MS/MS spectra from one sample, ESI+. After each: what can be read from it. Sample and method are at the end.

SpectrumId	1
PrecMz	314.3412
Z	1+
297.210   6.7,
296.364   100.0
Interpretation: Ion formula probably C20H44NO+. Much of the strong signal is not assigned to this ion. Eluted at 50.6 min.

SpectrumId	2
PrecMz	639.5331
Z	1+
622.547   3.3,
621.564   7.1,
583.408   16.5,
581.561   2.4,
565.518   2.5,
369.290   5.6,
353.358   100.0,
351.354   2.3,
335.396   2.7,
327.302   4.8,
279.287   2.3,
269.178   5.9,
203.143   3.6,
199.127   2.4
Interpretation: The ion is C42H71O4+. A better scan would help confirm this. Much of the strong signal is not assigned to this ion. Eluted at 50.7 min.

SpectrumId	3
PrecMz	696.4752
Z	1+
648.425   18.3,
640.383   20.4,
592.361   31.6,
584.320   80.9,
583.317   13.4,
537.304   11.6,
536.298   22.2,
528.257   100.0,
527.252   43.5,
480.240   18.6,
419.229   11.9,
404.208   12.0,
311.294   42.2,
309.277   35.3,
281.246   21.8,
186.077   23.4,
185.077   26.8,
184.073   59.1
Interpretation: No formula scored well. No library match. Eluted at 50.8 min.

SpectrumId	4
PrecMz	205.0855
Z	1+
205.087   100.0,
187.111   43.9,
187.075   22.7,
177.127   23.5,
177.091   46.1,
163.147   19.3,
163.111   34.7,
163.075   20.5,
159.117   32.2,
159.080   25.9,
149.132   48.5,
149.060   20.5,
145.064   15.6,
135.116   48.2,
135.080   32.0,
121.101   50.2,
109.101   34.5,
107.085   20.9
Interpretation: Losses from the precursor: H2O to 187.075, CO to 177.091, C2H2O to 163.075, CH2O2 to 159.080. Ion formula probably C12H13O3+. A better scan would help confirm this. Eluted at 50.8 min.

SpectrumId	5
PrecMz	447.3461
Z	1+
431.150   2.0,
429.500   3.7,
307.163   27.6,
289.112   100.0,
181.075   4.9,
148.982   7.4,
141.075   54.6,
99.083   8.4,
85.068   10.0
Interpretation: Ion formula probably C28H47O4+. A better scan would help confirm this. Much of the strong signal is not assigned to this ion. Eluted at 50.8 min.

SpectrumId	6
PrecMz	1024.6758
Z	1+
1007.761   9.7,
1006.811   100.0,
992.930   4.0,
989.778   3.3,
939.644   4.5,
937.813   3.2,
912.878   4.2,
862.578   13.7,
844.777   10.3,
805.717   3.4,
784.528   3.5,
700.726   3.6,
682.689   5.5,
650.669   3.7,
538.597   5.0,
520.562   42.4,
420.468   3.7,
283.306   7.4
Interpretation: Ion formula probably C52H98NO18+. This ion alone may not settle the call. Much of the strong signal is not assigned to this ion. Eluted at 51.0 min.

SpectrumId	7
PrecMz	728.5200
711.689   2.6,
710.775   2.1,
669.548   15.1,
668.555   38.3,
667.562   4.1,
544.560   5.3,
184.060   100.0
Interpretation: Tentatively the lipid PC 32:3 (C40H74NO8P, [M+H]+). A better scan would help confirm this. (p = 0.67). Eluted at 51.0 min.

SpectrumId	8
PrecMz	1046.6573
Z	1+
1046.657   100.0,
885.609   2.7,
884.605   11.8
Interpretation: Losses from the precursor: C6H10O5 to 884.605. Tentatively iGb3Cer d18:1/16:0, CCCCCCCCCCCCCC=CC(O)C(COC1OC(CO)C(OC2OC(CO)C(O)C(OC3OC(CO)C(O)C(O)C3O)C2O)C(O)C1O)NC(=O)CCCCCCCCCCCCCCC or a related isomer (C52H97NO18, [M+Na]+). (p = 0.51). Eluted at 51.1 min.
Candidates for C52H97NO18 [M+Na]+, with the chance of each: CCCCCCCCCCCCCC=CC(O)C(COC1OC(CO)C(OC2OC(CO)C(OC3OC(CO)C(O)C(O)C3O)C(O)C2O)C(O)C1O)NC(=O)CCCCCCCCCCCCCCC, p=0.11; iGb3Cer d18:1/16:0, CCCCCCCCCCCCCC=CC(O)C(COC1OC(CO)C(OC2OC(CO)C(O)C(OC3OC(CO)C(O)C(O)C3O)C2O)C(O)C1O)NC(=O)CCCCCCCCCCCCCCC, p=0.07; other, p=0.82

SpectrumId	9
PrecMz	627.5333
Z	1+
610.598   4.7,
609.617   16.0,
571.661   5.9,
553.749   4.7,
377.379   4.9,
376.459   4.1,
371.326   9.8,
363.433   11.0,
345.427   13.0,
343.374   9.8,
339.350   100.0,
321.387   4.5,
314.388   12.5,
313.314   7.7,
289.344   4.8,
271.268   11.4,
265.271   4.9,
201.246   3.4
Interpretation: Ion formula probably C41H71O4+. A better scan would help confirm this. Much of the strong signal is not assigned to this ion. Eluted at 51.2 min.

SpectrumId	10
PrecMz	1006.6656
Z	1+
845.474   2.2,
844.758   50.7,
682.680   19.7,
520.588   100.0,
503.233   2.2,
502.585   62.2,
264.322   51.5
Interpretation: Ion formula probably C52H96NO17+. A better scan would help confirm this. Much of the strong signal is not assigned to this ion. Eluted at 51.2 min.

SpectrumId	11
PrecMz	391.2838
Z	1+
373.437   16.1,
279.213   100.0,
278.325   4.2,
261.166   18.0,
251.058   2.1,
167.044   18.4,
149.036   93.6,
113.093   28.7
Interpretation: Ion formula probably C24H39O4+. A better scan would help confirm this. Much of the strong signal is not assigned to this ion. Eluted at 51.3 min.

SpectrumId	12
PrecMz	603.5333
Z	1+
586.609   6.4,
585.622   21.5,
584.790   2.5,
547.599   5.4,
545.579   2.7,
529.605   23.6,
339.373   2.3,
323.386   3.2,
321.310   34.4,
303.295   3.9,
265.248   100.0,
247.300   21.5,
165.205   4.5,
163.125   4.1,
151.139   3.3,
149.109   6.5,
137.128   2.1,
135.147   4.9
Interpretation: The ion is C39H71O4+. A better scan would help confirm this. Eluted at 51.3 min.

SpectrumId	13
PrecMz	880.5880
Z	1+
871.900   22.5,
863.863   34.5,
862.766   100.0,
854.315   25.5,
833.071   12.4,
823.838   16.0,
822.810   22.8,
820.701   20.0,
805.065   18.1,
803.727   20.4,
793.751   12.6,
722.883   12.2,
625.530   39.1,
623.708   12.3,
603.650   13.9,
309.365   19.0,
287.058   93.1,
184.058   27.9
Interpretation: Ion formula probably C45H87NO13P+. Much of the strong signal is not assigned to this ion. Eluted at 51.3 min.

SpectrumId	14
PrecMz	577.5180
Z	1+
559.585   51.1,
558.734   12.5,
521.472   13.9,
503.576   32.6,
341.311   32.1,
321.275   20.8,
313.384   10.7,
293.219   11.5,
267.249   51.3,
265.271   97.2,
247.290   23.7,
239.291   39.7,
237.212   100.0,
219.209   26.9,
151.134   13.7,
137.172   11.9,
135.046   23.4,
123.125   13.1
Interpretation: The ion is C37H69O4+. A better scan would help confirm this. Eluted at 51.5 min.

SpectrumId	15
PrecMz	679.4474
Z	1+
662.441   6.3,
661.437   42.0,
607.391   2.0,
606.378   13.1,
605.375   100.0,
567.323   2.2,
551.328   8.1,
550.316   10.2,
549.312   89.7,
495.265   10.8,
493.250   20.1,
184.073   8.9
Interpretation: Losses from the precursor: H2O to 661.437. Ranked ion formulas (unconfirmed): C44H59N2O4+, score 0.21. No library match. Eluted at 51.8 min.

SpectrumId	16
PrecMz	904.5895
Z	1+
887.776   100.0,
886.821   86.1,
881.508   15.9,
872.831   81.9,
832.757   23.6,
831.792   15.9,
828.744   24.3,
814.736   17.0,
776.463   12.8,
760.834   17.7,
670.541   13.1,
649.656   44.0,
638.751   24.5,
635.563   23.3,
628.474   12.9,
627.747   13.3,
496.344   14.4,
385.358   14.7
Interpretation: Ion formula probably C47H87NO13P+. Much of the strong signal is not assigned to this ion. Eluted at 51.8 min.

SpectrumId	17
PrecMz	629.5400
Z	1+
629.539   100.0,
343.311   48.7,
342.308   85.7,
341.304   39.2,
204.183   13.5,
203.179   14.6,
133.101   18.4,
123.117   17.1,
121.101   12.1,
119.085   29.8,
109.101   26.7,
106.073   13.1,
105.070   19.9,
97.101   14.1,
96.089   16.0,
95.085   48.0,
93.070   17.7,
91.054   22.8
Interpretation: Ion formula probably C41H71O4+. The selected precursor is its M+2 isotope peak. (p = 0.57). Eluted at 51.9 min.

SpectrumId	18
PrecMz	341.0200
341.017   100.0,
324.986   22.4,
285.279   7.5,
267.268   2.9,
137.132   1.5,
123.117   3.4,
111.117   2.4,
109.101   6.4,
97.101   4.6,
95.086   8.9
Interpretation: Small ions: 137.132 C10H17+, 123.117 C9H15+, 111.117 C8H15+, 109.101 C8H13+, 97.101 C7H13+, 95.086 C7H11+. No formula scored well. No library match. Eluted at 51.9 min.

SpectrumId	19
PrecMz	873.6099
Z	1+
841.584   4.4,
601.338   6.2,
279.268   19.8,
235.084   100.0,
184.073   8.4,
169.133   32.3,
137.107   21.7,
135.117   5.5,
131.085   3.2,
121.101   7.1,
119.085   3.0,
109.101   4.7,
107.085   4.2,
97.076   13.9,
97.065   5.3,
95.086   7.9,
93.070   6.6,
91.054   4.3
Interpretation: Small ions: 137.107 C8H13N2+, 135.117 C10H15+, 121.101 C9H13+, 97.076 C5H9N2+, 95.086 C7H11+, 93.070 C7H9+. No formula scored well. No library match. Eluted at 52.1 min.

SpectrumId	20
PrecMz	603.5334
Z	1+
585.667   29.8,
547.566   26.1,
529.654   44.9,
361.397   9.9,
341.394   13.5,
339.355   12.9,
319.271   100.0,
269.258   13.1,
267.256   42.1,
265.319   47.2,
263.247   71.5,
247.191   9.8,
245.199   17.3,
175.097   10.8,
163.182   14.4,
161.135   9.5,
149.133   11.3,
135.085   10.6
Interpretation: The ion is C39H71O4+. A better scan would help confirm this. Eluted at 52.3 min.

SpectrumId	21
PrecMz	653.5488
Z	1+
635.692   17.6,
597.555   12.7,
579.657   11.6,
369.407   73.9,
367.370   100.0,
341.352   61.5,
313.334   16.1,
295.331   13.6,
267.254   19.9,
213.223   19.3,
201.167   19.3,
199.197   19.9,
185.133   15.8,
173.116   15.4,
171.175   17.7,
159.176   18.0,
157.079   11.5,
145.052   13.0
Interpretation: The ion is C43H73O4+. A better scan would help confirm this. Eluted at 52.4 min.

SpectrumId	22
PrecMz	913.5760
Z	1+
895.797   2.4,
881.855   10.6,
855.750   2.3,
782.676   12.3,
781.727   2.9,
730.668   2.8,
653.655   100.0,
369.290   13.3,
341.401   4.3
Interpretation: C49H86O13P+; most likely C49H85O13P as [M+H]+. No structure assigned. Likely class: Glycerophospholipids. A better scan would help confirm this. (p = 0.92). Eluted at 52.6 min.

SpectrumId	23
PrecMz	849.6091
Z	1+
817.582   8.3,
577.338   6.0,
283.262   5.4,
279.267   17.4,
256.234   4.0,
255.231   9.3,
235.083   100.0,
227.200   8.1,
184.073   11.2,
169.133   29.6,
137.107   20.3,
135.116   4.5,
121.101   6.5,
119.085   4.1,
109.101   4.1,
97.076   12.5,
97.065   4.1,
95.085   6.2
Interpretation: Small ions: 137.107 C8H13N2+, 121.101 C9H13+, 97.076 C5H9N2+, 95.085 C7H11+. No formula scored well. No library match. Eluted at 52.7 min.

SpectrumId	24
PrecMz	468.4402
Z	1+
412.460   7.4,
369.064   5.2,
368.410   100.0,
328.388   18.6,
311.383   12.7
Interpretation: The ion is C29H58NO3+. A better scan would help confirm this. Eluted at 52.8 min.

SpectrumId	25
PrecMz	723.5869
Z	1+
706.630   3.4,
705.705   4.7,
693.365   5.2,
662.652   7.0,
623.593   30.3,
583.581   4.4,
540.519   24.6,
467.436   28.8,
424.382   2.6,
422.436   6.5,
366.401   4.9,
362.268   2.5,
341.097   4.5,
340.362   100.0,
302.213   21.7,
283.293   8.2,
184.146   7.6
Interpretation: C42H79N2O7+; most likely C42H78N2O7 as [M+H]+. No structure assigned. A better scan would help confirm this. (p = 0.71). Eluted at 52.8 min.
Candidates for C42H78N2O7 [M+H]+, with the chance of each: CCCCCCCCCCCCCCCC(=O)OCCN1C(C)(C)CC(OC(=O)CCC(=O)OC2CC(C)(C)N(CCO)C(C)(C)C2)CC1(C)C (in silico), p=0.12; other, p=0.88

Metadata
Organism: Homo sapiens
Instrument: LTQ Orbitrap Velos
Method: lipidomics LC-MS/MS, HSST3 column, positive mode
Material: primary lung fibroblasts
Time: 36 h
Treatment: icMERS-CoV infection
Title: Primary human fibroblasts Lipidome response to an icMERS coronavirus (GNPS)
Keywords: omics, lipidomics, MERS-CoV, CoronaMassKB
